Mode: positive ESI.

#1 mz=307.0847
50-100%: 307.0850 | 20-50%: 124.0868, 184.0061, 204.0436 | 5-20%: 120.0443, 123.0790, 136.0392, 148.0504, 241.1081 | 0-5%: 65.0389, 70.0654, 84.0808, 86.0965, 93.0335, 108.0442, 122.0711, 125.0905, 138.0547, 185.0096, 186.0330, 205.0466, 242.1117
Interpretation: Likely Cc1cc(C)nc(NS(=O)(=O)c2ccc(NC=O)cc2)n1 (C13H14N4O3S, [M+H]+). Class: Benzene and substituted derivatives. (p = 0.73). Retention 2.0 min.
Annotated peaks: m/z 65.0389 C5H5+; m/z 70.0654 C4H8N+; m/z 84.0808 C5H10N+; m/z 93.0335 C6H5O+; m/z 108.0442 C6H6NO+; m/z 120.0443 C7H6NO+ (*c1ccc(NC=O)cc1); m/z 122.0711 C6H8N3+ (*Nc1nc(C)cc(C)n1); m/z 123.0790 C6H9N3+•; m/z 124.0868 C6H10N3+ (*Nc1nc(C)cc(C)n1); m/z 136.0392 C7H6NO2+; m/z 138.0547 C7H8NO2+; m/z 148.0504 C7H6N3O+; m/z 184.0061 C7H6NO3S+ (*S(=O)(=O)c1ccc(NC=O)cc1); m/z 186.0330 C6H8N3O2S+ (*S(=O)(=O)Nc1nc(C)cc(C)n1); m/z 204.0436 C6H10N3O3S+; m/z 241.1081 C13H13N4O+; m/z 307.0850 precursor
Possible structures for C13H14N4O3S [M+H]+ (probability): Cc1cc(C)nc(NS(=O)(=O)c2ccc(NC=O)cc2)n1 0.73; not listed 0.27

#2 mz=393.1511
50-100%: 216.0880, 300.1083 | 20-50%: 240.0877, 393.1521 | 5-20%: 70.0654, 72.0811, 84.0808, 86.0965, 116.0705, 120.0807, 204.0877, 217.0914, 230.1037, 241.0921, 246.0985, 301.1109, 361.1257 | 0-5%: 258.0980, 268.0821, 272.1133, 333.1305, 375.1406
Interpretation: Tentatively COC(=O)NC(C(=O)OC)C(O)Cc1c(C)nc2n(C)c3nc[nH]c3c(=O)n12 (C16H20N6O6, [M+H]+). (p = 0.65). Retention 2.0 min.
Annotated peaks: m/z 70.0654 C4H8N+; m/z 72.0811 C4H10N+; m/z 84.0808 C5H10N+; m/z 86.0965 C5H12N+; m/z 116.0705 C5H10NO2+; m/z 120.0807 C8H10N+; m/z 216.0880 C10H10N5O+; m/z 230.1037 C11H12N5O+; m/z 300.1083 C14H14N5O3+; m/z 361.1257 C15H17N6O5+; m/z 375.1406 C16H19N6O5+; m/z 393.1521 precursor
Possible structures for C16H20N6O6 [M+H]+ (probability): COC(=O)NC(C(=O)OC)C(O)Cc1c(C)nc2n(C)c3nc[nH]c3c(=O)n12 0.65; COC(=O)NC(CC(O)c1c(C)nc2n(C)c3nc[nH]c3c(=O)n12)C(=O)OC (in silico) 0.03; not listed 0.32

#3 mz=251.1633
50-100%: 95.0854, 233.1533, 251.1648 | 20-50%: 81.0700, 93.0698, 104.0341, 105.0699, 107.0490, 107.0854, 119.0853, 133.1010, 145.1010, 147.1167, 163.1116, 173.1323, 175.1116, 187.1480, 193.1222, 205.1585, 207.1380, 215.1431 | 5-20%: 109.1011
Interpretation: Losses from the precursor: H2O to 233.1533, 2 H2O to 215.1431, CH2O2 to 205.1585, CH2O2 + H2O to 187.1480. Low-mass fragments fit 173.1323 C13H17+, 147.1167 C11H15+, 145.1010 C11H13+, 133.1010 C10H13+, 119.0853 C9H11+, 109.1011 C8H13+, 107.0854 C8H11+, 105.0699 C8H9+, 95.0854 C7H11+, 93.0698 C7H9+, 81.0700 C6H9+. Retention 2.0 min.

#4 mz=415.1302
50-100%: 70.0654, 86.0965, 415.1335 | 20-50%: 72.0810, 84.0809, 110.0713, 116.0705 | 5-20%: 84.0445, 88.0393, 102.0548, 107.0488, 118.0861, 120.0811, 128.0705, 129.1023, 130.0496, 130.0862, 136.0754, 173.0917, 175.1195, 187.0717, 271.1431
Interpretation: Ion formula probably C16H20N6NaO6+. Another ion of the same compound would help confirm this. (p = 0.55). Retention 2.0 min.
Annotated peaks: m/z 70.0654 C4H8N+; m/z 72.0810 C4H10N+; m/z 84.0445 C4H6NO+; m/z 84.0809 C5H10N+; m/z 86.0965 C5H12N+; m/z 88.0393 C3H6NO2+; m/z 102.0548 C4H8NO2+; m/z 107.0488 C7H7O+; m/z 110.0713 C5H8N3+; m/z 116.0705 C5H10NO2+; m/z 118.0861 C5H12NO2+; m/z 120.0811 C8H10N+; m/z 128.0705 C6H10NO2+; m/z 129.1023 C6H13N2O+; m/z 130.0496 C5H8NO3+; m/z 130.0862 C6H12NO2+; m/z 136.0754 C8H10NO+; m/z 173.0917 C7H13N2O3+; m/z 415.1335 precursor

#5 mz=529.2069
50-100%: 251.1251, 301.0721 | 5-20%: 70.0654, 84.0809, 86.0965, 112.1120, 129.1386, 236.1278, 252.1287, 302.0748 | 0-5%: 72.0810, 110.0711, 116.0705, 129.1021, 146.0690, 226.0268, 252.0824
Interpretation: Low-mass fragments fit 129.1386 C7H17N2+, 112.1120 C7H14N+, 86.0965 C5H12N+, 84.0809 C5H10N+, 70.0654 C4H8N+. Retention 2.0 min.

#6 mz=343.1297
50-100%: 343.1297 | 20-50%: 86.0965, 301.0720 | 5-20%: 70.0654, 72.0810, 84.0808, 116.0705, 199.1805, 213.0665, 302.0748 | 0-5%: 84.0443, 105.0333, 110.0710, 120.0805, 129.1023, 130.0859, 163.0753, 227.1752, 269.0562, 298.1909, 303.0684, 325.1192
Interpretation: Ion formula probably C13H24N2NaO5S+. This spectrum alone may not be enough to confirm it. (p = 0.62). Retention 2.1 min.
Annotated peaks: m/z 70.0654 C4H8N+; m/z 72.0810 C4H10N+; m/z 84.0443 C4H6NO+; m/z 84.0808 C5H10N+; m/z 86.0965 C5H12N+; m/z 105.0333 C7H5O+; m/z 116.0705 C5H10NO2+; m/z 120.0805 C8H10N+; m/z 129.1023 C6H13N2O+; m/z 130.0859 C6H12NO2+; m/z 163.0753 C10H11O2+; m/z 199.1805 C11H23N2O+; m/z 213.0665 C7H14N2NaO2S+; m/z 227.1752 C12H23N2O2+; m/z 269.0562 C9H14N2NaO4S+; m/z 325.1192 C13H22N2NaO4S+; m/z 343.1297 precursor

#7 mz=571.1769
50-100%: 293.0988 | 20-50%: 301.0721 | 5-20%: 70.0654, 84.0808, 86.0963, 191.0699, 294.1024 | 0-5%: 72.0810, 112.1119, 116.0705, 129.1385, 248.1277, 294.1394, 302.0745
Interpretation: Tentative formulas, best first: C24H31N2O14+ 0.20. Low-mass fragments fit 86.0963 C5H12N+, 84.0808 C5H10N+, 70.0654 C4H8N+. Retention 2.1 min.

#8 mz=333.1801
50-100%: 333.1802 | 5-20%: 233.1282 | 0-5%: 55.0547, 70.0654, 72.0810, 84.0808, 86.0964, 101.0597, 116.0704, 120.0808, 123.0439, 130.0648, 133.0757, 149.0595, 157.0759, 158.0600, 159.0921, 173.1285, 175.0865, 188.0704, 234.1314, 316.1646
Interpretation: Ion formula probably C18H25N2O4+. This spectrum alone may not be enough to confirm it. (p = 0.53). Retention 2.1 min.
Annotated peaks: m/z 55.0547 C4H7+; m/z 70.0654 C4H8N+; m/z 72.0810 C4H10N+; m/z 84.0808 C5H10N+; m/z 86.0964 C5H12N+; m/z 101.0597 C5H9O2+; m/z 116.0704 C5H10NO2+; m/z 120.0808 C8H10N+; m/z 123.0439 C7H7O2+; m/z 130.0648 C9H8N+; m/z 133.0757 C8H9N2+; m/z 149.0595 C9H9O2+; m/z 157.0759 C10H9N2+; m/z 158.0600 C10H8NO+; m/z 159.0921 C10H11N2+; m/z 173.1285 C8H17N2O2+; m/z 175.0865 C10H11N2O+; m/z 188.0704 C11H10NO2+; m/z 233.1282 C13H17N2O2+; m/z 333.1802 precursor

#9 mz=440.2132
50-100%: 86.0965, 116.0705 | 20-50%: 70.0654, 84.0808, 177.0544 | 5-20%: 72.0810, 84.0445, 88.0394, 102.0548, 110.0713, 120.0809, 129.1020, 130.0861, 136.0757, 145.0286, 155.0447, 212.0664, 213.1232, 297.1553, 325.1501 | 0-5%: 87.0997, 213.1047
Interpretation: Ion formula probably C19H30N5O7+. (p = 0.69). Retention 2.1 min.
Annotated peaks: m/z 70.0654 C4H8N+; m/z 72.0810 C4H10N+; m/z 84.0445 C4H6NO+; m/z 84.0808 C5H10N+; m/z 86.0965 C5H12N+; m/z 88.0394 C3H6NO2+; m/z 102.0548 C4H8NO2+; m/z 110.0713 C5H8N3+; m/z 116.0705 C5H10NO2+; m/z 120.0809 C8H10N+; m/z 129.1020 C6H13N2O+; m/z 130.0861 C6H12NO2+; m/z 136.0757 C8H10NO+; m/z 145.0286 C9H5O2+; m/z 155.0447 C6H7N2O3+; m/z 177.0544 C10H9O3+; m/z 212.0664 C8H10N3O4+; m/z 213.1232 C10H17N2O3+; m/z 297.1553 C13H21N4O4+; m/z 325.1501 C14H21N4O5+

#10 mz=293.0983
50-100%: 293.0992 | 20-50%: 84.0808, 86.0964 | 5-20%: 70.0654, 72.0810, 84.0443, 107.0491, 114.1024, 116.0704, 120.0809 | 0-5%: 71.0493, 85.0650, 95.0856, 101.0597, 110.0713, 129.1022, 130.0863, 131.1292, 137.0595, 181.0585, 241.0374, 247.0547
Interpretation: Tentative formulas, best first: C10H17N2O8+ 0.40. Low-mass fragments fit 116.0704 C5H10NO2+, 95.0856 C7H11+, 86.0964 C5H12N+, 85.0650 C5H9O+, 84.0808 C5H10N+, 84.0443 C4H6NO+, 72.0810 C4H10N+, 71.0493 C4H7O+, 70.0654 C4H8N+. Retention 2.1 min.

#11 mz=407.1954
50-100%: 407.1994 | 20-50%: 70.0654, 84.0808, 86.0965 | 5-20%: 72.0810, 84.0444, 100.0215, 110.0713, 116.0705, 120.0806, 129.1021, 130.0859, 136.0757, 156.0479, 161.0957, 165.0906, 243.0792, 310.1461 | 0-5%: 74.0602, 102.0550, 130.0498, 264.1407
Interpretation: Tentative formulas, best first: C24H27N2O4+ 0.40. Low-mass fragments fit 130.0498 C5H8NO3+, 120.0806 C8H10N+, 116.0705 C5H10NO2+, 102.0550 C4H8NO2+, 86.0965 C5H12N+, 84.0808 C5H10N+, 84.0444 C4H6NO+, 74.0602 C3H8NO+, 72.0810 C4H10N+, 70.0654 C4H8N+. Retention 2.1 min.

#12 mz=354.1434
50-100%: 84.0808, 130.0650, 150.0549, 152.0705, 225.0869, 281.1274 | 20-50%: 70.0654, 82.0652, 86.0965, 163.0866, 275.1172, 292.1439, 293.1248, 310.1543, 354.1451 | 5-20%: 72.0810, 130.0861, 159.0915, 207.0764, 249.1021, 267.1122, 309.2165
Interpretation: Tentatively Cc1ncc(CO)c(C2NC(C(=O)O)Cc3c2[nH]c2ccccc32)c1O (C19H19N3O4, [M+H]+). (p = 0.53). Retention 2.1 min.
Annotated peaks: m/z 70.0654 C4H8N+; m/z 72.0810 C4H10N+; m/z 82.0652 C5H8N+; m/z 84.0808 C5H10N+; m/z 86.0965 C5H12N+; m/z 130.0650 C9H8N+; m/z 130.0861 C6H12NO2+; m/z 150.0549 C8H8NO2+; m/z 152.0705 C8H10NO2+; m/z 159.0915 C10H11N2+; m/z 163.0866 C9H11N2O+; m/z 207.0764 C10H11N2O3+; m/z 225.0869 C10H13N2O4+; m/z 249.1021 C16H13N2O+; m/z 267.1122 C16H15N2O2+; m/z 275.1172 C18H15N2O+; m/z 281.1274 C17H17N2O2+; m/z 292.1439 C18H18N3O+; m/z 310.1543 C18H20N3O2+; m/z 354.1451 precursor
Possible structures for C19H19N3O4 [M+H]+ (probability): Cc1ncc(CO)c(C2NC(C(=O)O)Cc3c2[nH]c2ccccc32)c1O 0.53; not listed 0.47

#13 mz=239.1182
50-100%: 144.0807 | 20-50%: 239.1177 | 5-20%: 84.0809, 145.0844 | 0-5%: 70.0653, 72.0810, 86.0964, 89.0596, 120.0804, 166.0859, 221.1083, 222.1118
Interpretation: Ion formula probably C15H15N2O+. (p = 0.62). Retention 2.1 min.
Annotated peaks: m/z 70.0653 C4H8N+; m/z 84.0809 C5H10N+; m/z 120.0804 C8H10N+; m/z 144.0807 C10H10N+; m/z 221.1083 C15H13N2+; m/z 239.1177 precursor
Possible structures for C15H14N2O [M+H]+ (probability): O=c1ccccn1CCc1c[nH]c2ccccc12 (in silico) 0.11; 1-[2-(1H-indol-3-yl)ethyl]pyrrole-2-carbaldehyde, O=Cc1cccn1CCc1c[nH]c2ccccc12 0.05; not listed 0.84

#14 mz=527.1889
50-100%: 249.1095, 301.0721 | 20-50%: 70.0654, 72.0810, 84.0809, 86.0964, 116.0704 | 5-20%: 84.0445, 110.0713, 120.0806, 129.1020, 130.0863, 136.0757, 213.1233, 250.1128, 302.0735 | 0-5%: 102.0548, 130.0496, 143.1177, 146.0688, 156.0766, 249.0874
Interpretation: Low-mass fragments fit 120.0806 C8H10N+, 116.0704 C5H10NO2+, 86.0964 C5H12N+, 84.0809 C5H10N+, 84.0445 C4H6NO+, 72.0810 C4H10N+, 70.0654 C4H8N+. Retention 2.1 min.

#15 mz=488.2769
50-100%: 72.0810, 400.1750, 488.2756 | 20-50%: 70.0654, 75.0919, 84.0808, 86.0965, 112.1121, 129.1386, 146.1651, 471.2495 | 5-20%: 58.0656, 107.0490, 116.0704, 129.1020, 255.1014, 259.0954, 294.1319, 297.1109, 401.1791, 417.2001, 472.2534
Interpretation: Ion formula probably C26H38N3O6+. This scan alone may not settle the call. (p = 0.61). Retention 2.1 min.
Annotated peaks: m/z 58.0656 C3H8N+; m/z 70.0654 C4H8N+; m/z 72.0810 C4H10N+; m/z 75.0919 C3H11N2+; m/z 84.0808 C5H10N+; m/z 86.0965 C5H12N+; m/z 107.0490 C7H7O+; m/z 112.1121 C7H14N+; m/z 116.0704 C5H10NO2+; m/z 129.1020 C6H13N2O+; m/z 129.1386 C7H17N2+; m/z 146.1651 C7H20N3+; m/z 255.1014 C16H15O3+; m/z 259.0954 C15H15O4+; m/z 294.1319 C15H20NO5+; m/z 297.1109 C18H17O4+; m/z 400.1750 C22H26NO6+; m/z 417.2001 C22H29N2O6+; m/z 471.2495 C26H35N2O6+; m/z 488.2756 precursor

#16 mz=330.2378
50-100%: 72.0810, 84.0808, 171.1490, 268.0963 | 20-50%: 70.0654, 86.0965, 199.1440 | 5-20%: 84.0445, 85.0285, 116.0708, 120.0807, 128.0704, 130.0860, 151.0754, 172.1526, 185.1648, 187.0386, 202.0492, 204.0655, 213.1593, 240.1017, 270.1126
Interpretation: Tentatively Val-Val-Ile, CCC(C)C(NC(=O)C(NC(=O)C(N)C(C)C)C(C)C)C(=O)O or a related isomer (C16H31N3O4, [M+H]+). This scan alone may not settle the call. (p = 0.52). Retention 2.1 min.
Annotated peaks: m/z 70.0654 C4H8N+; m/z 72.0810 C4H10N+; m/z 84.0445 C4H6NO+; m/z 84.0808 C5H10N+; m/z 85.0285 C4H5O2+; m/z 86.0965 C5H12N+; m/z 116.0708 C5H10NO2+; m/z 120.0807 C8H10N+; m/z 128.0704 C6H10NO2+; m/z 130.0860 C6H12NO2+; m/z 151.0754 C9H11O2+; m/z 171.1490 C9H19N2O+; m/z 185.1648 C10H21N2O+; m/z 199.1440 C10H19N2O2+; m/z 213.1593 C11H21N2O2+
Possible structures for C16H31N3O4 [M+H]+ (probability): Val-Val-Ile, CCC(C)C(NC(=O)C(NC(=O)C(N)C(C)C)C(C)C)C(=O)O 0.17; Val-Ile-Val, CCC(C)C(NC(=O)C(N)C(C)C)C(=O)NC(C(=O)O)C(C)C 0.10; not listed 0.73

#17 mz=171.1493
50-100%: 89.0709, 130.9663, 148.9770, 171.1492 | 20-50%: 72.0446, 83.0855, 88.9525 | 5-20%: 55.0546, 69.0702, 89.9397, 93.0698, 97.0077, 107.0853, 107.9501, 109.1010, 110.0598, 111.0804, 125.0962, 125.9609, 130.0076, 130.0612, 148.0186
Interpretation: Ion formula probably C9H19N2O+. Retention 2.1 min.

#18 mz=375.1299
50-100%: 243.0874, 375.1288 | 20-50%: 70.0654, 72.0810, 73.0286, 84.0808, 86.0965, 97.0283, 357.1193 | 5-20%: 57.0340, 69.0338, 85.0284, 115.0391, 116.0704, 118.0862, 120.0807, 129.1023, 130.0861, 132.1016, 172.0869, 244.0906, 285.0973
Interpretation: Ion formula probably C17H19N4O6+. (p = 0.68). Retention 2.2 min.
Annotated peaks: m/z 57.0340 C3H5O+; m/z 69.0338 C4H5O+; m/z 70.0654 C4H8N+; m/z 72.0810 C4H10N+; m/z 73.0286 C3H5O2+; m/z 84.0808 C5H10N+; m/z 85.0284 C4H5O2+; m/z 86.0965 C5H12N+; m/z 97.0283 C5H5O2+; m/z 115.0391 C5H7O3+; m/z 116.0704 C5H10NO2+; m/z 118.0862 C5H12NO2+; m/z 120.0807 C8H10N+; m/z 129.1023 C6H13N2O+; m/z 130.0861 C6H12NO2+; m/z 172.0869 C10H10N3+; m/z 243.0874 C12H11N4O2+; m/z 285.0973 C14H13N4O3+; m/z 357.1193 C17H17N4O5+; m/z 375.1288 precursor
Possible structures for C17H18N4O6 [M+H]+ (probability): Vitamin B2 aldehyde, Cc1cc2nc3c(=O)[nH]c(=O)nc-3n(CC(O)C(O)C(O)C=O)c2cc1C 0.41; Cc1cc2nc3c(=O)[nH]c(=O)nc-3n(CC3OC(O)C(O)C3O)c2cc1C 0.11; Cc1cc2nc3c(=O)[nH]c(=O)nc-3n(C3OCC(O)C(O)C3O)c2cc1C 0.06; not listed 0.42

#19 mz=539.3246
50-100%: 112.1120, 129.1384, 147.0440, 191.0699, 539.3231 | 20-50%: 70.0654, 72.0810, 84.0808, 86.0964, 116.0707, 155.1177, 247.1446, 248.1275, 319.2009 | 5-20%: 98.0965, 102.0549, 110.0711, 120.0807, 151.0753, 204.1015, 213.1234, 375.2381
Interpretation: Likely formula C30H42N4O5 ([M+H]+, ion C30H43N4O5+). (p = 0.81). Retention 2.2 min.
Annotated peaks: m/z 70.0654 C4H8N+; m/z 72.0810 C4H10N+; m/z 84.0808 C5H10N+; m/z 86.0964 C5H12N+; m/z 98.0965 C6H12N+; m/z 102.0549 C4H8NO2+; m/z 110.0711 C5H8N3+; m/z 112.1120 C7H14N+; m/z 116.0707 C5H10NO2+; m/z 120.0807 C8H10N+; m/z 129.1384 C7H17N2+; m/z 147.0440 C9H7O2+; m/z 151.0753 C9H11O2+; m/z 155.1177 C8H15N2O+; m/z 191.0699 C11H11O3+; m/z 204.1015 C12H14NO2+; m/z 213.1234 C10H17N2O3+; m/z 247.1446 C14H19N2O2+; m/z 248.1275 C14H18NO3+; m/z 319.2009 C18H27N2O3+; m/z 375.2381 C20H31N4O3+; m/z 539.3231 precursor
Possible structures for C30H42N4O5 [M+H]+ (probability): COc1ccc(C=CC(=O)N2CCCCNCCCNC(c3ccc(O)cc3)CC(=O)NCCC2)cc1OC (in silico) 0.11; not listed 0.89

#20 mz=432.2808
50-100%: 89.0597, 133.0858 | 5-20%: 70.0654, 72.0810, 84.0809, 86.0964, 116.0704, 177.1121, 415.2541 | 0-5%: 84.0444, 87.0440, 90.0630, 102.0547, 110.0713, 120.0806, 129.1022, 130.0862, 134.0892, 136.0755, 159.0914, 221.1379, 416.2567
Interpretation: Likely Nonaethylene glycol, OCCOCCOCCOCCOCCOCCOCCOCCOCCO (C18H38O10, [M+NH4]+). (p = 0.83). Retention 2.2 min.
Annotated peaks: m/z 87.0440 C4H7O2+; m/z 89.0597 C4H9O2+ (*CCOCCO); m/z 133.0858 C6H13O3+ (*CCOCCOCCO); m/z 177.1121 C8H17O4+ (*CCOCCOCCOCCO); m/z 415.2541 C18H39O10+
Possible structures for C18H38O10 [M+NH4]+ (probability): Nonaethylene glycol, OCCOCCOCCOCCOCCOCCOCCOCCOCCO 0.83; not listed 0.17

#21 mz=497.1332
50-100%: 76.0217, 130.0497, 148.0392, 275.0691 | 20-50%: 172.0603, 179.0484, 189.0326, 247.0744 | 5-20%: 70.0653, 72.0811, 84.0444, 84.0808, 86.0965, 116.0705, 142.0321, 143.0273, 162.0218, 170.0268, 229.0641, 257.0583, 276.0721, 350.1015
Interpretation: Likely formula C20H24N4O9S ([M+H]+, ion C20H25N4O9S+). (p = 0.79). Retention 2.2 min.
Annotated peaks: m/z 70.0653 C4H8N+; m/z 72.0811 C4H10N+; m/z 76.0217 C2H6NS+; m/z 84.0444 C4H6NO+; m/z 84.0808 C5H10N+; m/z 86.0965 C5H12N+; m/z 116.0705 C5H10NO2+; m/z 130.0497 C5H8NO3+; m/z 142.0321 C6H8NOS+; m/z 143.0273 C5H7N2OS+; m/z 148.0392 C8H6NO2+; m/z 162.0218 C5H8NO3S+; m/z 170.0268 C7H8NO2S+; m/z 172.0603 C7H10NO4+; m/z 350.1015 C12H20N3O7S+

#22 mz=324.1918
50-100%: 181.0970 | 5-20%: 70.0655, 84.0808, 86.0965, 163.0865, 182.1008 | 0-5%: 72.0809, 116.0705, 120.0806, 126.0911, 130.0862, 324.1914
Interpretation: Ion formula probably C16H26N3O4+. This scan alone may not settle the call. (p = 0.57). Retention 2.2 min.
Annotated peaks: m/z 70.0655 C4H8N+; m/z 84.0808 C5H10N+; m/z 86.0965 C5H12N+; m/z 126.0911 C7H12NO+; m/z 163.0865 C9H11N2O+; m/z 181.0970 C9H13N2O2+; m/z 324.1914 precursor

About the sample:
Species: Mus musculus
Acquired on: Q Exactive
Strain: C57BL/6N
Material: feces
Method: C18 UHPLC, Q Exactive, positive mode
Dataset: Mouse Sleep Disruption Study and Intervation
